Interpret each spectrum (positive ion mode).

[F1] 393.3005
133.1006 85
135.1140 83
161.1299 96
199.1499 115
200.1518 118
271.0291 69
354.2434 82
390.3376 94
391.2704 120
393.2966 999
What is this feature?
Tentative composition C24H41O4+. A better scan would help confirm this. It comes off at 423 s.

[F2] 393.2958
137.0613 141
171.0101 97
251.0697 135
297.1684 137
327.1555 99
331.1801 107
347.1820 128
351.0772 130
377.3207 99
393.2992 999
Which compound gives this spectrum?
The ion is C22H42NaO4+. Another ion of the same compound would help confirm this. It comes off at 101 s.

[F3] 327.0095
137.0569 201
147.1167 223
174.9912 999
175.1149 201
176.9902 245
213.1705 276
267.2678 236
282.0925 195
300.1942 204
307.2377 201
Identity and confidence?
The ion is C9H19Cl3O4P+. A better scan would help confirm this. Some main peaks are unassigned, so the spectrum may be mixed. It comes off at 298 s.

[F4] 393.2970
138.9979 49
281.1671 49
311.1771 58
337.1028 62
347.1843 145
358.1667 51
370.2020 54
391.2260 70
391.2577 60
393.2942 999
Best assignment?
Tentative composition C22H42NaO4+. Another ion of the same compound would help confirm this. It comes off at 353 s.

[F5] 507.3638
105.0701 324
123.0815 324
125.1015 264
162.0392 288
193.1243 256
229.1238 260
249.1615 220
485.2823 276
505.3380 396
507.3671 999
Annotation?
Small ions: 123.0815 C8H11O+, 105.0701 C8H9+. No formula scored well. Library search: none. It comes off at 499 s.

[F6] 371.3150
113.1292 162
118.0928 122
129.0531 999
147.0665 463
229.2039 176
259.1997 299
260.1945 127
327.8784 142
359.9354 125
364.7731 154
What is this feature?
Tentative composition C22H43O4+. Some main peaks are unassigned, so the spectrum may be mixed. It comes off at 94 s.

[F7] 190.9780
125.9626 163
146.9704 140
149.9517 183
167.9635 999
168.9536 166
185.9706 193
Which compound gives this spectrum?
Reads as inorganic or metal-containing ion. A better scan would help confirm this. Confidence 0.73. It comes off at 272 s.

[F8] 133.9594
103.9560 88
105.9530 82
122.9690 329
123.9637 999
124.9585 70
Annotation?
Reads as inorganic or metal-containing ion. Confidence 0.80. It comes off at 500 s.

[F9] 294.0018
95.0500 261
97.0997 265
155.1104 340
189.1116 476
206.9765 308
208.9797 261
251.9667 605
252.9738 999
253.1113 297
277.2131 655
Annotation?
No formula scored well. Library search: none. It comes off at 316 s.

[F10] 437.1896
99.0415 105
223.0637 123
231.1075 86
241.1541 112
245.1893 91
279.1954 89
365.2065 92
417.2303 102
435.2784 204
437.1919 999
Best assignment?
Tentative composition C24H30NaO6+. A better scan would help confirm this. It comes off at 315 s.

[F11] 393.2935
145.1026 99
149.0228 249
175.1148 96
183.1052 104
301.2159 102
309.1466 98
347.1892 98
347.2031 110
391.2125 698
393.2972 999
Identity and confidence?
Tentative composition C22H42NaO4+. Another ion of the same compound would help confirm this. It comes off at 216 s.

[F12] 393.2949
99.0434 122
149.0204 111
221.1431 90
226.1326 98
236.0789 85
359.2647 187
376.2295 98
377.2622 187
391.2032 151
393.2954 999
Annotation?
Tentative composition C22H42NaO4+. Another ion of the same compound would help confirm this. It comes off at 274 s.

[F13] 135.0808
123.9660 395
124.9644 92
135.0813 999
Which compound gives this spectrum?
The ion is C9H11O+. A better scan would help confirm this. It comes off at 416 s.

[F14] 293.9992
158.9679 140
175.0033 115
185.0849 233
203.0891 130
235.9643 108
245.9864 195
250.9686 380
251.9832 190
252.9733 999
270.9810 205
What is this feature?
Reads as inorganic or metal-containing ion. A better scan would help confirm this. Confidence 0.77. It comes off at 130 s.

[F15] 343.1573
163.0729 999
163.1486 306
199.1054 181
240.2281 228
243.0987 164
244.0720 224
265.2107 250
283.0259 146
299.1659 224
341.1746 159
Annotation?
Mass differences fit CO2 to 299.1659. Small ions: 163.1486 C12H19+. No formula scored well. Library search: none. It comes off at 318 s.

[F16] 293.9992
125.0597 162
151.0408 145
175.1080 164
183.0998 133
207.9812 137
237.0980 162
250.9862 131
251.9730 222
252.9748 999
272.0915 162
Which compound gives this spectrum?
Reads as inorganic or metal-containing ion. A better scan would help confirm this. Confidence 0.74. It comes off at 193 s.

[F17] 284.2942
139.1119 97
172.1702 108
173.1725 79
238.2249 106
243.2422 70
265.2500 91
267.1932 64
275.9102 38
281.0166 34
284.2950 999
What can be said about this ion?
The ion is C18H38NO+. It comes off at 443 s.

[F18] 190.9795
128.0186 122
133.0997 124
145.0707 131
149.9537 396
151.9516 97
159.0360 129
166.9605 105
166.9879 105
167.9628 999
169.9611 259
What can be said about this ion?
Reads as inorganic or metal-containing ion. Confidence 0.80. It comes off at 319 s.

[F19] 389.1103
149.0451 361
167.0547 223
223.0647 999 C14H8FN2+
224.0695 287
225.0419 456
281.0462 283
299.0640 601
327.2035 294
371.3210 243
387.1992 378
What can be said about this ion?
Tentative composition C20H16F3N2O3+. Confidence 0.85. It comes off at 382 s.

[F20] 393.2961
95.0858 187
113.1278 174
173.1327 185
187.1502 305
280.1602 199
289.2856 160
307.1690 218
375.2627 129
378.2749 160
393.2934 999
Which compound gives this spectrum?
Small ions: 173.1327 C13H17+, 95.0858 C7H11+. No formula scored well. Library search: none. It comes off at 592 s.

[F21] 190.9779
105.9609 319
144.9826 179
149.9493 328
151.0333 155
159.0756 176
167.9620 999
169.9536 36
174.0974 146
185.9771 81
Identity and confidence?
Reads as inorganic or metal-containing ion. Confidence 0.80. It comes off at 180 s.

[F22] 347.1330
153.0527 98
181.0484 101 C9H9O4+
185.0793 999 C9H13O4+
185.1591 88
212.0736 105
225.0963 119 C8H17O7+
231.0348 90
256.8750 101
271.1482 90
345.1591 196
What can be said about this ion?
Tentative composition C15H23O9+. Confidence 0.74. It comes off at 137 s.

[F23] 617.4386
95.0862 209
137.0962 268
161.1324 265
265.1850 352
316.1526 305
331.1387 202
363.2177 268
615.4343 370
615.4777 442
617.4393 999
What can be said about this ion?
Small ions: 161.1324 C12H17+, 95.0862 C7H11+. No formula scored well. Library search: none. It comes off at 540 s.

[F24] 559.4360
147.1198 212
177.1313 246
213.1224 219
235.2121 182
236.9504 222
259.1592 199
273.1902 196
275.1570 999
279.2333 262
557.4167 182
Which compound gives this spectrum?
Tentative composition C35H59O5+. A better scan would help confirm this. It comes off at 556 s.

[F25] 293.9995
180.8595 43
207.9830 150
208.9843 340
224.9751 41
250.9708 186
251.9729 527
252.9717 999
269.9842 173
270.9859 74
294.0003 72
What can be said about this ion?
Reads as inorganic or metal-containing ion. Confidence 0.80. It comes off at 46 s.

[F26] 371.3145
101.0602 192 C5H9O2+
111.0450 307 C6H7O2+
129.0544 897 C6H9O3+
147.0657 999 C6H11O4+
241.1831 205
259.1865 200
281.1234 57
369.2541 71
369.3067 90
371.3111 88 precursor
Annotation?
The ion is C22H43O4+. A better scan would help confirm this. Confidence 0.92. It comes off at 505 s.

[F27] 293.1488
143.0461 999 C8H8NaO+
163.1108 135 C11H15O+
164.1174 114
263.0988 486
264.0988 111
266.0822 84
269.0228 90
273.2491 130
291.1434 101
291.2283 107
Which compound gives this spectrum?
Tentative composition C18H22NaO2+. Another ion of the same compound would help confirm this. Confidence 0.57. It comes off at 418 s.

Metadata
Mass spectrometer: maXis
Run type: blank
Title: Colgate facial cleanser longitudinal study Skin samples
Keywords: Facial cleanser, skin, temporal
